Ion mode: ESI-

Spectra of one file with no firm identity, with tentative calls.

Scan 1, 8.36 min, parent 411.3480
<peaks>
ion 72.9929: 123 (C2HO3-)
ion 75.0086: 23 (C2H3O3-)
ion 411.3485: 1000 (precursor)
</peaks>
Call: Composition C25H47O4-; not identified further.

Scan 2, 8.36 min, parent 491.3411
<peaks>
ion 96.9602: 310 (HO4S-)
ion 411.3846: 113 (C26H51O3- (SO3 lost))
ion 491.3420: 1000 (precursor)
</peaks>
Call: Composition C26H51O6S-; not identified further.

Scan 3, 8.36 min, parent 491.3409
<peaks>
ion 96.9600: 1000 (HO4S-)
ion 411.3838: 72 (C26H51O3- (SO3 lost))
ion 491.3420: 732 (precursor)
</peaks>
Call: Composition C26H51O6S-; not identified further.

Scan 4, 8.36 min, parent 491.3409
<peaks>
ion 96.9601: 1000 (HO4S-)
ion 411.3837: 64 (C26H51O3- (SO3 lost))
ion 491.3413: 736 (precursor)
</peaks>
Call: Composition C26H51O6S-; not identified further.

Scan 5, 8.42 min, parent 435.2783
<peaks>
ion 79.9572: 677
ion 80.9650: 59 (HO3S-)
ion 99.0816: 69 (C6H11O-)
ion 115.0771: 23
ion 151.0438: 12
ion 179.0385: 1000 (C6H11O4S-)
ion 255.2330: 26
</peaks>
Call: Tentative composition C22H43O6S-.

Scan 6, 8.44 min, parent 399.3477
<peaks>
ion 72.9929: 129 (C2HO3-)
ion 75.0086: 23 (C2H3O3-)
ion 399.3481: 1000 (precursor)
</peaks>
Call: Composition C24H47O4-; not identified further. Class: Fatty Acyls.

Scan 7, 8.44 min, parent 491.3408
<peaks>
ion 96.9600: 308 (HO4S-)
ion 411.3847: 113 (C26H51O3- (SO3 lost))
ion 491.3419: 1000 (precursor)
</peaks>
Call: Composition C26H51O6S-; not identified further.

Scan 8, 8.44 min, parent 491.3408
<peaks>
ion 96.9601: 335 (HO4S-)
ion 411.3846: 112 (C26H51O3- (SO3 lost))
ion 491.3417: 1000 (precursor)
</peaks>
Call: Composition C26H51O6S-; not identified further.

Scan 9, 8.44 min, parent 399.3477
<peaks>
ion 72.9929: 144 (C2HO3-)
ion 75.0086: 24 (C2H3O3-)
ion 399.3481: 1000 (precursor)
</peaks>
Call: Composition C24H47O4-; not identified further. Class: Fatty Acyls.

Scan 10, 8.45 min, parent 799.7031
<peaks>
ion 72.9930: 211 (C2HO3-)
ion 78.9589: 45
ion 196.8947: 75
ion 399.3479: 1000 (C24H47O4-)
</peaks>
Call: Tentative composition C48H95O8-.

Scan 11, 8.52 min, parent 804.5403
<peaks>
ion 768.5633: 425 (C43H78NO10- (HCl lost))
ion 769.5665: 235
ion 804.5403: 1000 (precursor)
</peaks>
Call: Probably HexCer 37:3;O4, C43H79NO10, as [M+Cl]-. Another ion of the same compound would help confirm this.

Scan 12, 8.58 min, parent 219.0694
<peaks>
ion 79.9572: 1000
ion 139.1129: 345 (C9H15O- (SO3 lost))
ion 219.0697: 552 (precursor)
</peaks>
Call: Likely formula C9H16O4S ([M-H]-, ion C9H15O4S-).
Possible structures for C9H16O4S [M-H]- (probability): nona-1,3-dienyl hydrogen sulfate, CCCCCC=CC=COS(=O)(=O)O: 18%; CC(C)=CCCC(C)=COS(=O)(=O)O (in silico): 5%; none of these: 77%

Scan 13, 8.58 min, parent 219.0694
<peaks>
ion 79.9573: 1000
ion 139.1130: 391 (C9H15O- (SO3 lost))
ion 219.0697: 558 (precursor)
</peaks>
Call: Likely formula C9H16O4S ([M-H]-, ion C9H15O4S-).
Possible structures for C9H16O4S [M-H]- (probability): nona-1,3-dienyl hydrogen sulfate, CCCCCC=CC=COS(=O)(=O)O: 18%; CC(C)=CCCC(C)=COS(=O)(=O)O (in silico): 5%; none of these: 77%

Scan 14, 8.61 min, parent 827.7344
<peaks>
ion 413.3633: 1000 (C25H49O4-)
ion 414.3664: 266
ion 415.3694: 41
ion 632.4013: 18
ion 827.7344: 73 (precursor)
</peaks>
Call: Tentative composition C50H99O8-. This scan alone may not settle the call.

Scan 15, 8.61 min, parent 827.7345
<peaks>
ion 72.9930: 194 (C2HO3-)
ion 413.3635: 1000 (C25H49O4-)
</peaks>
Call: Tentative composition C50H99O8-. Class: Fatty Acyls.

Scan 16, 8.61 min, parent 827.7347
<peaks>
ion 72.9929: 87 (C2HO3-)
ion 413.3640: 1000 (C25H49O4-)
</peaks>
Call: Tentative composition C50H99O8-. Class: Fatty Acyls.
